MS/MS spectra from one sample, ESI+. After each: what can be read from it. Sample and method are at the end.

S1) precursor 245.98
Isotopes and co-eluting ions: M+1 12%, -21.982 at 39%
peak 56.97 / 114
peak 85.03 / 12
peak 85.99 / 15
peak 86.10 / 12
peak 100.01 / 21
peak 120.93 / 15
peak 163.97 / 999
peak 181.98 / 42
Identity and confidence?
Reads as inorganic or metal-containing ion. tR 4.6 min.

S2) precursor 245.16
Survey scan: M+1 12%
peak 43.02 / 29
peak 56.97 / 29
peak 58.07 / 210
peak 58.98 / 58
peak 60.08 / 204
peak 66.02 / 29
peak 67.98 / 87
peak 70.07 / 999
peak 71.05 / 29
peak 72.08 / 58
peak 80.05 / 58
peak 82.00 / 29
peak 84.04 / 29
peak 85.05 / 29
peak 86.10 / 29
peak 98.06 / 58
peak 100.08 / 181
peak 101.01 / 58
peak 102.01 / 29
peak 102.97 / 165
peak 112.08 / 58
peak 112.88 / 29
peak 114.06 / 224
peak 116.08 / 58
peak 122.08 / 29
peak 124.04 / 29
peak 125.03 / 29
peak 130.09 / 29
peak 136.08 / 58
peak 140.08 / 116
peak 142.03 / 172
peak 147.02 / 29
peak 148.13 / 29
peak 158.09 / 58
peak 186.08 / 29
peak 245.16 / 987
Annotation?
Ion formula probably C10H21N4O3+. The call may need more than this one scan. tR 4.7 min.
Chance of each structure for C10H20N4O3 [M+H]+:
- CN=C(NC)NCCCC(NC(C)=O)C(=O)O (in silico) (14%)
- not listed (86%)

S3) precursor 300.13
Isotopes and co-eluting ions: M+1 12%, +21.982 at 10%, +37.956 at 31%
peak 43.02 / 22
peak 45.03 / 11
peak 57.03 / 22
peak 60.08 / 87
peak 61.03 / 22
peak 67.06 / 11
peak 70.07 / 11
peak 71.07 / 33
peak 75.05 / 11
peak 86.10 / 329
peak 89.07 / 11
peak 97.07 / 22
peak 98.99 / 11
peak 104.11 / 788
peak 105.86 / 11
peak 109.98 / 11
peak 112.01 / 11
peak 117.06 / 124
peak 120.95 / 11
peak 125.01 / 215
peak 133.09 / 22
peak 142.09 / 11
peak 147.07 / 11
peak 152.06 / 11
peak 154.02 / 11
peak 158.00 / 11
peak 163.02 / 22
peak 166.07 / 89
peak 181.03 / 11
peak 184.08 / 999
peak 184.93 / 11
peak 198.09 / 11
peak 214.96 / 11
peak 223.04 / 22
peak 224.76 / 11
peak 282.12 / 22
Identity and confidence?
Ion formula probably C9H23N3O6P+. tR 4.9 min.

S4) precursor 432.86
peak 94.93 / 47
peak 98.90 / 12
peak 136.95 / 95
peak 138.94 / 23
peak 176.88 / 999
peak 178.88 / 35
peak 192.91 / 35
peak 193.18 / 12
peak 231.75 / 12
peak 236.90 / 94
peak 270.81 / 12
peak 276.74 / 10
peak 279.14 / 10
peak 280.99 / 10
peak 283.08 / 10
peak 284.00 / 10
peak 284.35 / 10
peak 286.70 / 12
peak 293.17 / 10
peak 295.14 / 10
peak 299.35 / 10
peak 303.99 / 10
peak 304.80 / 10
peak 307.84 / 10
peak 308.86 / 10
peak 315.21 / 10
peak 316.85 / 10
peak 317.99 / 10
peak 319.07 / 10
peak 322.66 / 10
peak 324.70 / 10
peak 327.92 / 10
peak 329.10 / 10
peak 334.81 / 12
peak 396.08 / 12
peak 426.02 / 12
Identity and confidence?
Reads as inorganic or metal-containing ion. tR 5.0 min.

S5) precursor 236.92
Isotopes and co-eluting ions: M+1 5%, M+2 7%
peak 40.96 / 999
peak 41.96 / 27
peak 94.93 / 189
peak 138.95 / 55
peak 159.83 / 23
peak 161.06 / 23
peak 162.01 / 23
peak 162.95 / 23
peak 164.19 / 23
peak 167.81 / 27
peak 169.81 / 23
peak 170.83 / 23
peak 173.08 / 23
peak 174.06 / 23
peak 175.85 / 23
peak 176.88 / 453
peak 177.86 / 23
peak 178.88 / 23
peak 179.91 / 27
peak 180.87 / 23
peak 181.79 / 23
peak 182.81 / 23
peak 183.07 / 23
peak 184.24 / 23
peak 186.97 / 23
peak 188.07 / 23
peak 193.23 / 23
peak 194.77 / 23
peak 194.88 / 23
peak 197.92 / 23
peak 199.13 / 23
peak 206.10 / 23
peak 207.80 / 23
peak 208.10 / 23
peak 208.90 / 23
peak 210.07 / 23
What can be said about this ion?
Reads as inorganic or metal-containing ion. tR 5.0 min.

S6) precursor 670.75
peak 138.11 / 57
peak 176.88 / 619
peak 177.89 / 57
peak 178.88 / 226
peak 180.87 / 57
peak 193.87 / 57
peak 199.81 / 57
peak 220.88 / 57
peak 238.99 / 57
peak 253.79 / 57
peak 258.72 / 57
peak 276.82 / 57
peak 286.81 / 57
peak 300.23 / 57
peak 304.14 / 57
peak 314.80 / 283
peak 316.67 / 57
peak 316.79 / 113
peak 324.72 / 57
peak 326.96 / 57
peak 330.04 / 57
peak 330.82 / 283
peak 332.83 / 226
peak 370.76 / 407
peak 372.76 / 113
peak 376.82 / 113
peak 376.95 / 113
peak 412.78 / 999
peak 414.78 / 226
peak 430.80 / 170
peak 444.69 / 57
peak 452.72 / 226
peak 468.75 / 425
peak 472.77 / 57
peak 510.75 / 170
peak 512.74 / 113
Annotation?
Reads as inorganic or metal-containing ion. This scan alone may not settle the call. tR 5.0 min.

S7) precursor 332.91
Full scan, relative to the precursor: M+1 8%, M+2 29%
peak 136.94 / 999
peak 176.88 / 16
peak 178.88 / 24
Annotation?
Reads as inorganic or metal-containing ion. This scan alone may not settle the call. tR 5.0 min.

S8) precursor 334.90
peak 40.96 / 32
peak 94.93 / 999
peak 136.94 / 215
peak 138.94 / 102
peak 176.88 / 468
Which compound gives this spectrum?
Reads as inorganic or metal-containing ion. tR 5.0 min.

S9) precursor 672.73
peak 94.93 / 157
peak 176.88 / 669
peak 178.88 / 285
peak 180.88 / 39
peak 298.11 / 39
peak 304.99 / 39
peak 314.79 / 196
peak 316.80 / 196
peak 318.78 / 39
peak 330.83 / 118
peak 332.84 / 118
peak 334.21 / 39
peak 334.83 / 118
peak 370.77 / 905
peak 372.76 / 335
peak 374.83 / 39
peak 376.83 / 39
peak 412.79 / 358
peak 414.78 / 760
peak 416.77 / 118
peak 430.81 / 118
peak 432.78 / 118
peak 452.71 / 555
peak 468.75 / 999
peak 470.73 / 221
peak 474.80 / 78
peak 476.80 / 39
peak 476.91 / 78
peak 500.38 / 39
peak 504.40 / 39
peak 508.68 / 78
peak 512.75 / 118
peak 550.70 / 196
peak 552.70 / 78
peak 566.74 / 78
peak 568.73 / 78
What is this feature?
Reads as inorganic or metal-containing ion. This scan alone may not settle the call. tR 5.0 min.

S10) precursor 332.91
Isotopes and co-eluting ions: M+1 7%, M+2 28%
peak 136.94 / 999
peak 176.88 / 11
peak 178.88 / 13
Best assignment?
Reads as inorganic or metal-containing ion. This scan alone may not settle the call. tR 5.0 min.

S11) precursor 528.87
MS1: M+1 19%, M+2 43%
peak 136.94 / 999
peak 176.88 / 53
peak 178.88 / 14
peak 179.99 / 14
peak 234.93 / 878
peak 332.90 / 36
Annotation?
Reads as inorganic or metal-containing ion. tR 5.0 min.

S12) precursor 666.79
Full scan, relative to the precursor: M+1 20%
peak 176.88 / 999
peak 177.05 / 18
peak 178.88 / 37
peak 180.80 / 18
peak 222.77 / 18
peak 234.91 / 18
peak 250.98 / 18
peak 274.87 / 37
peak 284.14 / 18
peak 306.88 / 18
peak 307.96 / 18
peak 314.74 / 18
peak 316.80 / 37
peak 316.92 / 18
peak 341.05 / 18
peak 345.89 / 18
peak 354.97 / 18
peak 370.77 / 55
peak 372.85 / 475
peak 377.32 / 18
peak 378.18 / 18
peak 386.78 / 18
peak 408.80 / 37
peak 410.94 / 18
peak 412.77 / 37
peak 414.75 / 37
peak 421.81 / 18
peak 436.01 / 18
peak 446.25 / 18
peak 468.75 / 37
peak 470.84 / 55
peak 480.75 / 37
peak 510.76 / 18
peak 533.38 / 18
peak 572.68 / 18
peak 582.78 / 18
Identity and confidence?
Reads as inorganic or metal-containing ion. This scan alone may not settle the call. tR 5.0 min.

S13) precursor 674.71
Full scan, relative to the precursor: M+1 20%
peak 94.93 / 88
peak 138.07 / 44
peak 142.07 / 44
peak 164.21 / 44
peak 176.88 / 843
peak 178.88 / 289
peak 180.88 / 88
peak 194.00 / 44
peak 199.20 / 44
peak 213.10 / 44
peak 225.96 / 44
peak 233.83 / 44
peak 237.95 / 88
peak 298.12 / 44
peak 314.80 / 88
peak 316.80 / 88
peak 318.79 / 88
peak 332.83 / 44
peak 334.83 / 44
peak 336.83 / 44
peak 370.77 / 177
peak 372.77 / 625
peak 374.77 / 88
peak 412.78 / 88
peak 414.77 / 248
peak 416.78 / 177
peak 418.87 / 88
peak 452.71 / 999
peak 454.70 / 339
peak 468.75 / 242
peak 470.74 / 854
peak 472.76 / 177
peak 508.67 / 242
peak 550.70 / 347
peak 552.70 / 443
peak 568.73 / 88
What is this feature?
Reads as inorganic or metal-containing ion. tR 5.0 min.

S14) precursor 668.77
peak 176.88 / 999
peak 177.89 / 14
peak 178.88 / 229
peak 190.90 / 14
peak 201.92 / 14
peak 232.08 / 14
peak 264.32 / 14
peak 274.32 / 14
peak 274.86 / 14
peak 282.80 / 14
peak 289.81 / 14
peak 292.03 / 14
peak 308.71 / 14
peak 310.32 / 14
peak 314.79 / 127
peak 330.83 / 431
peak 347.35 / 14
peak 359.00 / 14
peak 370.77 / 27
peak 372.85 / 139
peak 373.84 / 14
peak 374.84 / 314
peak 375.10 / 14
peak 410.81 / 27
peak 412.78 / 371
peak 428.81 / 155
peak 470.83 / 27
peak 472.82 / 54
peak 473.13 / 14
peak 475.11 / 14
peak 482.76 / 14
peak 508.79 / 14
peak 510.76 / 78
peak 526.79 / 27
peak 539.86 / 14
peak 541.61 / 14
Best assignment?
Reads as inorganic or metal-containing ion. tR 5.1 min.

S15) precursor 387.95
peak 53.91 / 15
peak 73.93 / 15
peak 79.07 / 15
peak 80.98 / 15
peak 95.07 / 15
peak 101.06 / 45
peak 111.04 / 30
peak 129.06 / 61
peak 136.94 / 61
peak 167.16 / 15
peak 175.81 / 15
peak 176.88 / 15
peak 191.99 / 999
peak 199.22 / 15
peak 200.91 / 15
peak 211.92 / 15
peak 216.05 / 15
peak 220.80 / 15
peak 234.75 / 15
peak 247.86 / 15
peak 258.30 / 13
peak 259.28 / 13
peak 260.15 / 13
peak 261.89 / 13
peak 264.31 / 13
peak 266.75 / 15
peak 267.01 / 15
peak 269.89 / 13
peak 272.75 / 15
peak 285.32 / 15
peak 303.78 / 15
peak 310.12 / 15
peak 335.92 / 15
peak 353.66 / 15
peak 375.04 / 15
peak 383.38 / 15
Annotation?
Reads as inorganic or metal-containing ion. This scan alone may not settle the call. tR 5.1 min.

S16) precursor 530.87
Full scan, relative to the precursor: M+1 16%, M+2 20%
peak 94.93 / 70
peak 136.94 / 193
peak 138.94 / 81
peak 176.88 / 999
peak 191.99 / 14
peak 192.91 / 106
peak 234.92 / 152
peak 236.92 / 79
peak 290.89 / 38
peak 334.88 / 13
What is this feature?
Reads as inorganic or metal-containing ion. tR 5.1 min.

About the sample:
Acquired on: ABI Sciex 6600 TripleTOF
Run type: pooled QC
Run details: chromatography: Reversed phase; ACQUITY UPLC BEH Amide (100 x 2.1mm,1.7um); sample source: MCF-7 cell; treatment: quality control
Data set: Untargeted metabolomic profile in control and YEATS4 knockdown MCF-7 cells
